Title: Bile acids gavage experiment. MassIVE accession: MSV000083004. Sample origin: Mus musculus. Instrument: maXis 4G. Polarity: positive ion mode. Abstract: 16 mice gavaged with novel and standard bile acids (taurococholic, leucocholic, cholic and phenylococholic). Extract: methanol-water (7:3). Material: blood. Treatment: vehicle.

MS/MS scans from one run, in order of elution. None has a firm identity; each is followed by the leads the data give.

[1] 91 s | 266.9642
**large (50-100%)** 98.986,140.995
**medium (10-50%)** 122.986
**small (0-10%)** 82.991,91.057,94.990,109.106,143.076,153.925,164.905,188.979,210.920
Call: C3H9O10P2+; most likely C3H8O10P2 as [M+H]+. No structure assigned. Much of the strong signal is not assigned to this ion.

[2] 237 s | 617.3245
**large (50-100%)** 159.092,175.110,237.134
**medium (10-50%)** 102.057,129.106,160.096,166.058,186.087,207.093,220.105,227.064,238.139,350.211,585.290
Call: Ion formula probably C28H46N6NaO8+. This ion alone may not settle the call.
Peak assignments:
- 159.092 C10H11N2+
- 175.110 C10H16NaO+
- 186.087 C7H12N3O3+
- 207.093 C14H11N2+

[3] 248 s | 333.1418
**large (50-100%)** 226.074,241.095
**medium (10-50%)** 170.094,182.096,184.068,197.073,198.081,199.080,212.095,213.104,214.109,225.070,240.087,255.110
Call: Ion formula probably C17H21N2O5+. This spectrum alone may not be enough to confirm it.
Peak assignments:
- 182.096 C13H12N+ (C4H9NO5 lost)
- 212.095 C13H12N2O+•
- 226.074 C13H10N2O2+•
- 240.087 C11H14NO5+ (C6H7N lost)
- 241.095 C11H15NO5+•
- 255.110 C12H17NO5+•
